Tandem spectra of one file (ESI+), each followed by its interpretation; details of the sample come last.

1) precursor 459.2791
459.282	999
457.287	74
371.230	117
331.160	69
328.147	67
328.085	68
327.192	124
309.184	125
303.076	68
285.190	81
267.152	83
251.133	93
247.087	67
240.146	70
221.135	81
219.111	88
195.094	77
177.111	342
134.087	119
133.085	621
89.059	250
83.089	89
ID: [M+H]+ of C20H42O11, probably decaethylene glycol, OCCOCCOCCOCCOCCOCCOCCOCCOCCOCCO. Eluted at 2.6 min.

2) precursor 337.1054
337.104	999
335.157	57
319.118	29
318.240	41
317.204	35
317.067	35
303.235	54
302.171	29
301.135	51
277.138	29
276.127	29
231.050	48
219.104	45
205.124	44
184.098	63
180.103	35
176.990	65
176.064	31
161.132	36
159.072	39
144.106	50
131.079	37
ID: Tentative composition C18H18NaO5+. Another ion of the same compound would help confirm this. Eluted at 2.6 min.

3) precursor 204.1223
204.123	697	C9H18NO4+ (precursor)
190.070	47
187.117	24
186.109	207
159.119	58
158.118	999	C8H16NO2+
157.081	37
149.135	35
132.100	85
86.096	166	C5H12N+
ID: The ion is C9H18NO4+. Class: Carboxylic acids and derivatives. This scan alone may not settle the call. Eluted at 2.6 min.

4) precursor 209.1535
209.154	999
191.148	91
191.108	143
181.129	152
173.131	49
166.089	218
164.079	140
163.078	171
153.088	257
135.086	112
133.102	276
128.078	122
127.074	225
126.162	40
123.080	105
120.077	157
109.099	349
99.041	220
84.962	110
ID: Ion C13H21O2+, likely [M+H]+ of C13H20O2; structure open. Eluted at 2.6 min.

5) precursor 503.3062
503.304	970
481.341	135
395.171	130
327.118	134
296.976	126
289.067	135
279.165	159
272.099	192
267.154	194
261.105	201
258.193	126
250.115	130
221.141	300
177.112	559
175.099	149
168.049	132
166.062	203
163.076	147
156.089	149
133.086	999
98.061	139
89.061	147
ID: [M+H]+ of C22H46O12, probably undecaethylene glycol, OCCOCCOCCOCCOCCOCCOCCOCCOCCOCCOCCO. Eluted at 2.6 min.

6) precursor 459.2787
459.280	999	C20H43O11+ (precursor)
349.179	49
341.195	43	C18H29O6+
327.202	46	C14H31O8+ (piece *OCCOCCOCCOCCOCCOCCOCCO)
310.200	66
283.150	48
280.973	44
265.158	63
249.066	38
241.099	58
239.160	56
221.139	149	C10H21O5+ (piece *CCOCCOCCOCCOCCO)
178.115	52
177.111	478	C8H17O4+ (piece *CCOCCOCCOCCO)
159.098	56
159.076	37
151.098	54
148.053	38
135.105	42
133.085	727	C6H13O3+ (piece *CCOCCOCCO)
131.070	49	C6H11O3+
89.058	95
ID: [M+H]+ of C20H42O11, probably decaethylene glycol, OCCOCCOCCOCCOCCOCCOCCOCCOCCOCCO. Class: Organooxygen compounds. Eluted at 2.6 min.
Chance of each structure for C20H42O11 [M+H]+: decaethylene glycol, OCCOCCOCCOCCOCCOCCOCCOCCOCCOCCO 83%; something else 17%

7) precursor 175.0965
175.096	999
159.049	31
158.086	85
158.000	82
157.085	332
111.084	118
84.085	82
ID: Ion C8H15O4+, likely [M+H]+ of C8H14O4; structure open. Eluted at 2.7 min.

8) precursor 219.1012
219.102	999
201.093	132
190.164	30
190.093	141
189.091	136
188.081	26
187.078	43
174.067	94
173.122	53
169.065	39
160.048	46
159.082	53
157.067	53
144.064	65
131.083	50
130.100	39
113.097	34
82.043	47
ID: The ion is C13H15O3+. This scan alone may not settle the call. Eluted at 2.7 min.

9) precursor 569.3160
569.314	999	C24H50NaO13+ (precursor)
393.205	22
383.121	29
343.109	107
325.093	39
323.156	47
319.116	47
311.139	34
284.063	23
280.120	27
267.158	34
259.181	21
219.103	44	C13H15O3+
209.076	21
199.061	36	C9H11O5+
197.080	24	C10H13O4+
193.087	29	C11H13O3+
189.094	28
187.083	24
181.048	212
177.029	24
156.072	23
ID: Tentatively dodecaethylene glycol, OCCOCCOCCOCCOCCOCCOCCOCCOCCOCCOCCOCCO or a related isomer (C24H50O13, [M+Na]+). Another ion of the same compound would help confirm this. Eluted at 2.7 min.

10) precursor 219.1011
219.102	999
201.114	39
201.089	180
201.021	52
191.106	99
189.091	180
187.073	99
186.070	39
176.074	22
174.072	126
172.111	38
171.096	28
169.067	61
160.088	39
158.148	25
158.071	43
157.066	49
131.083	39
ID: The ion is C13H15O3+. This scan alone may not settle the call. Eluted at 2.7 min.

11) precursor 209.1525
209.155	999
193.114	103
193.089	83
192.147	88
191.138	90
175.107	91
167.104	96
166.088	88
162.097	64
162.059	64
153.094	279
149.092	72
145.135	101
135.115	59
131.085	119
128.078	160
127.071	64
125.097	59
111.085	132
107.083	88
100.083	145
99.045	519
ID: Tentative composition C13H21O2+. Eluted at 2.7 min.

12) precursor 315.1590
313.167	145
313.144	116
298.150	187
297.146	785	C19H21O3+
281.144	199
280.146	179
279.138	999	C19H19O2+
277.121	99
237.095	210
225.092	218	C15H13O2+
212.083	328
211.074	535	C14H11O2+
210.060	129
209.082	111	C11H13O4+
199.073	142
169.047	126
167.073	99
157.068	103
152.043	104
149.058	429
133.064	120	C9H9O+
96.092	111
ID: Ion C19H23O4+, likely [M+H]+ of C19H22O4; structure open. Eluted at 2.7 min.

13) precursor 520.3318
520.333	932	C22H50NO12+ (precursor)
504.306	346
503.308	999	C22H47O12+
462.280	100
383.026	94
375.141	122
367.075	117
329.118	104
311.198	105
289.064	92
279.131	96
277.107	126	C15H17O5+
267.149	196
265.165	97	C12H25O6+
252.136	95
221.120	112
219.105	366
218.045	135
133.080	92
127.041	101
123.046	110
89.061	196
ID: The ion is C22H50NO12+. Class: Organooxygen compounds. This scan alone may not settle the call. Eluted at 2.7 min.

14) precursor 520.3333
520.334	999	C22H50NO12+ (precursor)
518.291	55
504.299	199	C21H46NO12+
503.307	657	C22H47O12+
363.116	57
323.154	76
309.194	69
283.174	83	C12H27O7+
279.123	65	C15H19O5+
265.162	75	C12H25O6+
253.099	61
251.106	80	C17H15O2+
249.106	59
219.100	167	C13H15O3+
181.047	77
177.113	272	C8H17O4+
175.054	64
165.049	63
163.074	54	C10H11O2+
157.088	54
147.063	70
133.088	190
ID: Tentative composition C22H50NO12+. Eluted at 2.7 min.

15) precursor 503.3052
503.309	883	C22H47O12+ (precursor)
501.202	95
459.310	76
459.274	94
431.174	119
371.221	84
327.200	89	C14H31O8+ (piece *OCCOCCOCCOCCOCCOCCOCCO)
321.134	95
311.118	77
309.108	78
290.156	83
265.165	87	C12H25O6+ (piece *CCOCCOCCOCCOCCOCCO)
239.139	79
222.141	117
218.105	75
207.098	84
187.149	75	C14H19+
178.117	75
177.112	384	C8H17O4+ (piece *CCOCCOCCOCCO)
175.096	81	C8H15O4+
133.086	999	C6H13O3+ (piece *CCOCCOCCO)
89.060	243	C4H9O2+ (piece *CCOCCO)
ID: [M+H]+ of C22H46O12, probably undecaethylene glycol, OCCOCCOCCOCCOCCOCCOCCOCCOCCOCCOCCO. Class: Organooxygen compounds. Eluted at 2.7 min.
Chance of each structure for C22H46O12 [M+H]+: undecaethylene glycol, OCCOCCOCCOCCOCCOCCOCCOCCOCCOCCOCCO 83%; something else 17%

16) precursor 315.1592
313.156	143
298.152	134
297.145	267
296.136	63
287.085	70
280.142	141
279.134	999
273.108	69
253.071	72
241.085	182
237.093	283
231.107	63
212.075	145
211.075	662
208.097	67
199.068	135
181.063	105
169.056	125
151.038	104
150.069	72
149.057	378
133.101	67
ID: Ion C19H23O4+, likely [M+H]+ of C19H22O4; structure open. Eluted at 2.7 min.

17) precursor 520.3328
520.332	999	C22H50NO12+ (precursor)
518.294	50
505.329	41
504.305	189
503.307	630	C22H47O12+
459.282	60	C20H43O11+
367.170	42
341.177	43
331.082	36
281.144	49
279.121	41	C15H19O5+
263.120	51
252.108	43	C9H18NO7+
247.171	37	C16H23O2+
237.115	50
234.140	36
219.096	261
177.116	179
165.067	37
162.109	39
133.087	128	C6H13O3+
89.060	137	C4H9O2+
ID: The ion is C22H50NO12+. Class: Organooxygen compounds. This scan alone may not settle the call. Eluted at 2.7 min.

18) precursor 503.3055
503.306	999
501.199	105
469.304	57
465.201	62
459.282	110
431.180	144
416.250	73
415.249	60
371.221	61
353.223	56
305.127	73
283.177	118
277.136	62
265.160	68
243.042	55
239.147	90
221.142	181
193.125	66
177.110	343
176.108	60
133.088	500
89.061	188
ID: The ion is C22H47O12+. Eluted at 2.7 min.

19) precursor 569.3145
569.314	999	C24H50NaO13+ (precursor)
403.145	48
343.100	26
325.153	11
323.154	24
309.162	12
309.131	19
295.125	12
268.123	12
267.156	22
267.126	57
251.122	11
251.089	42
249.111	115
237.115	20
237.088	11
219.105	46
191.121	11
191.068	11
181.128	11
181.048	76	C9H9O4+
151.039	16	C8H7O3+
ID: [M+Na]+ of C24H50O13; best candidate, uncertain: dodecaethylene glycol, OCCOCCOCCOCCOCCOCCOCCOCCOCCOCCOCCOCCO. Another ion of the same compound would help confirm this. Eluted at 2.7 min.

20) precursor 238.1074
238.106	779	C12H16NO4+ (precursor)
220.095	68	C12H14NO3+
219.101	521
207.100	124
201.083	84
193.112	89
193.081	90
192.101	999	C11H14NO2+
191.108	73
189.094	140
179.107	71	C11H15O2+
175.110	74
174.065	97
168.054	97
166.091	245
165.018	98	C8H5O4+
135.059	81
131.048	89	C9H7O+
128.063	86
121.104	91
121.085	98
120.082	652	C8H10N+
ID: [M+H]+ of C12H15NO4; best candidate, uncertain: N-lactoyl-phenylalanine, CC(O)C(=O)NC(Cc1ccccc1)C(=O)O. Class: Carboxylic acids and derivatives. This scan alone may not settle the call. Eluted at 2.8 min.
Chance of each structure for C12H15NO4 [M+H]+: N-lactoyl-phenylalanine, CC(O)C(=O)NC(Cc1ccccc1)C(=O)O 58%; something else 42%

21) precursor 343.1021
343.103	203	C15H19O9+ (precursor)
325.090	76	C15H17O8+
308.194	43
271.101	40
270.174	36
267.164	33
250.108	32
231.137	32
213.165	55
199.059	126	C9H11O5+
184.104	35
183.061	35
182.055	104
181.049	999	C9H9O4+
169.090	31
165.073	32
163.075	162	C10H11O2+
151.081	41
145.048	51
113.059	32
109.066	45
107.083	33
ID: Ion C15H19O9+, likely [M+H]+ of C15H18O9; structure open. Eluted at 2.8 min.

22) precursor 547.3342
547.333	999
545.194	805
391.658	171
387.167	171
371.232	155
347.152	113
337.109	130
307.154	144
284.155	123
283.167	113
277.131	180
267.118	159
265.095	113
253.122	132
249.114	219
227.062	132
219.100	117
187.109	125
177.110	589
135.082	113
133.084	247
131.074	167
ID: Tentative composition C24H51O13+. This scan alone may not settle the call. Much of the strong signal is not assigned to this ion. Eluted at 2.8 min.

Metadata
Species: Homo sapiens
MS platform: maXis
Preparation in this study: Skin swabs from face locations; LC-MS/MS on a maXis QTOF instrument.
Sample metadata: treatment: Colgate facial cleanser; material: facial skin swab; time: day 1, 8 hours after first use
Study: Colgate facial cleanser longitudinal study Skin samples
Keywords: Facial cleanser, skin, temporal
